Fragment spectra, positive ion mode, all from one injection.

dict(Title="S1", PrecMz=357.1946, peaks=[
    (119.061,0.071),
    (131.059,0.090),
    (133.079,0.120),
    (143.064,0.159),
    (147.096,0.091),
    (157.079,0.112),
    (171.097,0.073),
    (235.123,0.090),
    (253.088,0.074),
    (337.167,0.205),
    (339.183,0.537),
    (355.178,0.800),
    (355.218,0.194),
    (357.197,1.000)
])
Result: Precursor loses H2O to 339.183. Formula candidates: C17H30N2O4P+ (score 0.52, explains 44%). Top candidate: [M+H]+ of C17H29N2O4P. Under C17H30N2O4P+: assigned ions: 339.183 C17H28N2O3P+, 235.123 C16H15N2+. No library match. RT = 2.5 min

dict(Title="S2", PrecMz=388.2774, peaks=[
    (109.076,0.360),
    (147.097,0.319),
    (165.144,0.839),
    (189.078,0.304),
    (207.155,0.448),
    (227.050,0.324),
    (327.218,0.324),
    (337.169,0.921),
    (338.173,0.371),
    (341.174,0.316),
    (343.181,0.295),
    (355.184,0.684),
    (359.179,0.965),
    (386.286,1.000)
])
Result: Low-mass fragments fit 109.076 C6H9N2+. No formula scored well. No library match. RT = 2.2 min

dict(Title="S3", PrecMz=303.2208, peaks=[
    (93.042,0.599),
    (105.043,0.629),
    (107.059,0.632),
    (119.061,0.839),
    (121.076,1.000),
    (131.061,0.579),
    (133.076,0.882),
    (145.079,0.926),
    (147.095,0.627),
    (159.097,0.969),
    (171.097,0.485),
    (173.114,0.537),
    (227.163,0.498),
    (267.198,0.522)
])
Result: No formula scored well. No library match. RT = 3.2 min

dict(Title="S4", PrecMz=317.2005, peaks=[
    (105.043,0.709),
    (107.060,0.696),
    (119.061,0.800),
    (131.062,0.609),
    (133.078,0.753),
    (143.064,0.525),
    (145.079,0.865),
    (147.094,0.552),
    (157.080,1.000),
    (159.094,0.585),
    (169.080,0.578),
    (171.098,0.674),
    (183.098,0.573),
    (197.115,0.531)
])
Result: No formula scored well. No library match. RT = 3.8 min

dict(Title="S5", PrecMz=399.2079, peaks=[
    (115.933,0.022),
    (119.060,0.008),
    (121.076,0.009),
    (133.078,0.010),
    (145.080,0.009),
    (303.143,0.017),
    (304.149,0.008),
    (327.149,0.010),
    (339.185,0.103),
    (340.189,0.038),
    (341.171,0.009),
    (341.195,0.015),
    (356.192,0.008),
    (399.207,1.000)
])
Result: Precursor loses C2H4O2 to 339.185. Low-mass fragments fit 121.076 C7H9N2+, 119.060 C7H7N2+. No formula scored well. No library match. RT = 2.8 min

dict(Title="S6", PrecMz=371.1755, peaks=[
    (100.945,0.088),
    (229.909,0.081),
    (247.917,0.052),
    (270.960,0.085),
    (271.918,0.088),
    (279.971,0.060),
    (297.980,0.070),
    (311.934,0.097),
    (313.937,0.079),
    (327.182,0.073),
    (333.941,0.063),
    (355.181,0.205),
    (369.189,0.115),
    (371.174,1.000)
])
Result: Tentative composition C19H24ClN6+. Another ion of the same compound would help confirm this. RT = 1.6 min

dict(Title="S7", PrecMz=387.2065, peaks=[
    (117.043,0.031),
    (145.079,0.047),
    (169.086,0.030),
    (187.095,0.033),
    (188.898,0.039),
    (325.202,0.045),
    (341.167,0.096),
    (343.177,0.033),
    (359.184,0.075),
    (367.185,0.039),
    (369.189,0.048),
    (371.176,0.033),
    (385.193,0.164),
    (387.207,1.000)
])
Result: Low-mass fragments fit 169.086 C9H13O3+. No formula scored well. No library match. RT = 2.9 min

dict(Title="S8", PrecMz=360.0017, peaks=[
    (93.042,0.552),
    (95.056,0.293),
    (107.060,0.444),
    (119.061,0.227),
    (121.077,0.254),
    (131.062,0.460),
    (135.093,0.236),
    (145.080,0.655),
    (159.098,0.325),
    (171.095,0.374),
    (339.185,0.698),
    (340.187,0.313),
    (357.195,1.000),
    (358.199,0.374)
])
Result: No formula scored well. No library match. RT = 2.4 min

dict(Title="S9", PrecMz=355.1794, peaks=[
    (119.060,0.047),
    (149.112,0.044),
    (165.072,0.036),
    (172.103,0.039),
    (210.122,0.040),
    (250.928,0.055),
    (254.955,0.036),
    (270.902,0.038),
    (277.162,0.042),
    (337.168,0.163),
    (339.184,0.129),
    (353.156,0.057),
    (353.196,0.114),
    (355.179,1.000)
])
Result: Precursor loses H2O to 337.168. Low-mass fragments fit 119.060 C7H7N2+. No formula scored well. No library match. RT = 1.9 min

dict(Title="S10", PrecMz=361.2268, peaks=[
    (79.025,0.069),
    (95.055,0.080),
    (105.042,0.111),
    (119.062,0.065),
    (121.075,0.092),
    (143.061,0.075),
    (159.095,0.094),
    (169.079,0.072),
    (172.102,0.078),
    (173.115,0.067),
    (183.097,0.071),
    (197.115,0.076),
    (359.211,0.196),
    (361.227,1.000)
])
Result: No formula scored well. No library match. RT = 1.7 min

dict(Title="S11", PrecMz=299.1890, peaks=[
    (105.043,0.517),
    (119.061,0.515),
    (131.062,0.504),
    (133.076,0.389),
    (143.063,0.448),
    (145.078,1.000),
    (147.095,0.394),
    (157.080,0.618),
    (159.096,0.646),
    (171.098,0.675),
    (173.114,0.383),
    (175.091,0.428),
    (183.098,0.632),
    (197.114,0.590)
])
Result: No formula scored well. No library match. RT = 3.5 min

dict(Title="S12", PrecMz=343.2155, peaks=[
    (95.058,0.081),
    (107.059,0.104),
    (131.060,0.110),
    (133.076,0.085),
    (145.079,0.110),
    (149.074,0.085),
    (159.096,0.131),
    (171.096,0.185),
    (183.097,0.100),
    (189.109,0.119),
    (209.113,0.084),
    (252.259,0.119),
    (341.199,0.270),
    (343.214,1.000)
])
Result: Low-mass fragments fit 131.060 C8H7N2+. No formula scored well. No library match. RT = 3.3 min

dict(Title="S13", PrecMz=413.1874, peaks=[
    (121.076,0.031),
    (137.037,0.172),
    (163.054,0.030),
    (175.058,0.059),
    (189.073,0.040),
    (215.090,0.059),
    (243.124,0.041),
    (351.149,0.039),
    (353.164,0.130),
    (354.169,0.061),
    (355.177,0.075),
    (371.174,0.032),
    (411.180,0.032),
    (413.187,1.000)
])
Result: Tentative composition C26H25N2O3+. A better scan would help confirm this. RT = 3.6 min

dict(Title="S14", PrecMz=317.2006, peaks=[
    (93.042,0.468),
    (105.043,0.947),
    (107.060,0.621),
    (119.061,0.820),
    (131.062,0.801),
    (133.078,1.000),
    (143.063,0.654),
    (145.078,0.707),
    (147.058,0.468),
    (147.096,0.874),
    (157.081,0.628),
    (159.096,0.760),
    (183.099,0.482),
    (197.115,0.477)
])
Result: Low-mass fragments fit 119.061 C7H7N2+. No formula scored well. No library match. RT = 1.7 min

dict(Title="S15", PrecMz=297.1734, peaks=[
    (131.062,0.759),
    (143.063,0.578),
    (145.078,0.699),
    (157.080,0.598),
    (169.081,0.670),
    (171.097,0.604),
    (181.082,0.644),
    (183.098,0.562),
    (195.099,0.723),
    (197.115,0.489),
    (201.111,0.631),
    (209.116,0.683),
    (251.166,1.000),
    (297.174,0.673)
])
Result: No formula scored well. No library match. RT = 3.8 min

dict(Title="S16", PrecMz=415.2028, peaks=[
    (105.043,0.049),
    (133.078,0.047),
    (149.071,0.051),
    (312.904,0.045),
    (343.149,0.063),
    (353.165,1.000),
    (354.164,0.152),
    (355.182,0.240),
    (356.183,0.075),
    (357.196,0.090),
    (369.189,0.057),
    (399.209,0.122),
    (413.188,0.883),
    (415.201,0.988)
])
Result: Formula candidates: C23H28FN2O4+ (score 0.88, explains 65%). Top candidate: [M+H]+ of C23H27FN2O4. Under C23H28FN2O4+: assigned ions: 355.182 C21H24FN2O2+, 353.165 C21H22FN2O2+. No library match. RT = 3.1 min

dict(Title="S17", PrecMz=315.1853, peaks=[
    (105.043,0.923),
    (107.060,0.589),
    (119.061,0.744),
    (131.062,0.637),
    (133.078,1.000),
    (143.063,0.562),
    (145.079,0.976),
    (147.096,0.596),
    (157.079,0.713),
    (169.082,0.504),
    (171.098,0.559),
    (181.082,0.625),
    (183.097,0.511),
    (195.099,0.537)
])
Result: Low-mass fragments fit 119.061 C7H7N2+, 107.060 C6H7N2+. No formula scored well. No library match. RT = 2.8 min

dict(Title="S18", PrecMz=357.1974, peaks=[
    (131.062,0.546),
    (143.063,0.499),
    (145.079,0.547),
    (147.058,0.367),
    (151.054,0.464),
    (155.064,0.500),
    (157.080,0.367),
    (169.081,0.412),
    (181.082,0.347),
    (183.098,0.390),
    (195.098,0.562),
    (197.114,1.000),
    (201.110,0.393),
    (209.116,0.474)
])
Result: No formula scored well. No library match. RT = 3.8 min

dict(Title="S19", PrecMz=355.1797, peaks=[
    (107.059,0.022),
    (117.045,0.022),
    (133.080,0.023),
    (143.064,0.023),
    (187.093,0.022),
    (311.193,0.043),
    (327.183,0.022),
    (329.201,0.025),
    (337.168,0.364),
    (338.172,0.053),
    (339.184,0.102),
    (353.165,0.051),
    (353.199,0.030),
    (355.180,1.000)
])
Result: Precursor loses H2O to 337.168. Low-mass fragments fit 117.045 C7H5N2+. Formula candidates: C17H28N2O4P+ (score 0.13, explains 39%). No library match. RT = 2.9 min

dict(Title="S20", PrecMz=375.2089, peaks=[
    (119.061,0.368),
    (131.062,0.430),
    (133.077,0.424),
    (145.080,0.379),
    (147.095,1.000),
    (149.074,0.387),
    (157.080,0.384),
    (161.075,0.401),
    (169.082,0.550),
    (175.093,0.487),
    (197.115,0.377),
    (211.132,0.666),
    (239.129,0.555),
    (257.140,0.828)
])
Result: No formula scored well. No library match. RT = 3.6 min

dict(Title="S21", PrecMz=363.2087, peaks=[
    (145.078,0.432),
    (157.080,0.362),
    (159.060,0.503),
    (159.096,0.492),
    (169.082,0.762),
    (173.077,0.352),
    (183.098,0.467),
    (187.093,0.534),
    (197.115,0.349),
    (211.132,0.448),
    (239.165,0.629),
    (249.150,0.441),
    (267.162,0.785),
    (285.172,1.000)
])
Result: No formula scored well. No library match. RT = 3.5 min

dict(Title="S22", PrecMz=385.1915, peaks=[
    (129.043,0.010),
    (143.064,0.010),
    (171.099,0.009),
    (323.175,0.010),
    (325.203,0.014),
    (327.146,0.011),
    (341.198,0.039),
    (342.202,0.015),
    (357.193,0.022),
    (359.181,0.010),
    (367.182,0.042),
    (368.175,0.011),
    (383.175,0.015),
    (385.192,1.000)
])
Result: Tentative composition C25H25N2O2+. RT = 3.5 min

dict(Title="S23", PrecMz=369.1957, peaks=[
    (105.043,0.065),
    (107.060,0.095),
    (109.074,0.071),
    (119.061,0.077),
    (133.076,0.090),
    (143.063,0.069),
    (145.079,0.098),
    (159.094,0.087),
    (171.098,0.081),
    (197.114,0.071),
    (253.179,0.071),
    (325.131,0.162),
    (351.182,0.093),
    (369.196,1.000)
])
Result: Low-mass fragments fit 119.061 C7H7N2+. No formula scored well. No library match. RT = 3.8 min

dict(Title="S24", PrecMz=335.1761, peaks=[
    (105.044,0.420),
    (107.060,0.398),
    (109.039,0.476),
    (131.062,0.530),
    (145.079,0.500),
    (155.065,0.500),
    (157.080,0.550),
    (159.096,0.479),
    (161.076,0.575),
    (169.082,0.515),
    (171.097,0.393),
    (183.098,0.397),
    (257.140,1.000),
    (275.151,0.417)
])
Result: Low-mass fragments fit 107.060 C6H7N2+. No formula scored well. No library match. RT = 3.3 min

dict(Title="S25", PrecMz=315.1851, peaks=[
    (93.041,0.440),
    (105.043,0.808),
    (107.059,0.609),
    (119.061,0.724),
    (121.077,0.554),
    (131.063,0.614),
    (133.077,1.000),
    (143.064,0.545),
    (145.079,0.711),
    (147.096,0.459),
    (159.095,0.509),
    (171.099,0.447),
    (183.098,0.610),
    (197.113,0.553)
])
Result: Low-mass fragments fit 121.077 C7H9N2+, 119.061 C7H7N2+. No formula scored well. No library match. RT = 3.7 min

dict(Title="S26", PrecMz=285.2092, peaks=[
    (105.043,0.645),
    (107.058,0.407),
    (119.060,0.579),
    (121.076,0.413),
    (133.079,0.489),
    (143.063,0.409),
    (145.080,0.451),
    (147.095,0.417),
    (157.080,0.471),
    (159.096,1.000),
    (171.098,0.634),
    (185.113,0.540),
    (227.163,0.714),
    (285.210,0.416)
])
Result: Low-mass fragments fit 121.076 C7H9N2+. No formula scored well. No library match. RT = 3.3 min

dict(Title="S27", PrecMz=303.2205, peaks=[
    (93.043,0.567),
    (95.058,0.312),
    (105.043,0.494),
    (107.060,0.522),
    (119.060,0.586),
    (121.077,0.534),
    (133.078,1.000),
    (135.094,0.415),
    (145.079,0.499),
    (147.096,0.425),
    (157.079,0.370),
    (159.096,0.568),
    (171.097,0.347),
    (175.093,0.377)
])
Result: No formula scored well. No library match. RT = 2.6 min

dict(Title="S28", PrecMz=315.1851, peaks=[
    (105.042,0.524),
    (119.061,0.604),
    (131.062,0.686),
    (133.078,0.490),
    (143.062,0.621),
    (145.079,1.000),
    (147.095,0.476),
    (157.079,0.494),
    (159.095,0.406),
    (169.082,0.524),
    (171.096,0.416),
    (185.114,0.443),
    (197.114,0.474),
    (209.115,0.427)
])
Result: No formula scored well. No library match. RT = 2.2 min

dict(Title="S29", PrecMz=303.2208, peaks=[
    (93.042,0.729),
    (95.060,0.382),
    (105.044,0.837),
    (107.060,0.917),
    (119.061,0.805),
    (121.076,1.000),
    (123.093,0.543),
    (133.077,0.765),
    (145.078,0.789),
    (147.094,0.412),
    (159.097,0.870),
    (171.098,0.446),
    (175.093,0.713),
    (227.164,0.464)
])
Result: No formula scored well. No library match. RT = 1.9 min

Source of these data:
Sample origin: Sarcophyton glaucum
Acquired on: maXis
Method: C18 reverse phase, ESI positive, maXis
Genotype: clade F
Latitude and longitude as deposited: 7.70 N, 134.56 E
Material: soft coral tissue, dried
Extract: dichloromethane-methanol (1:1)
Dataset: Sarcophyton coral samples from Palau
Keywords: coral
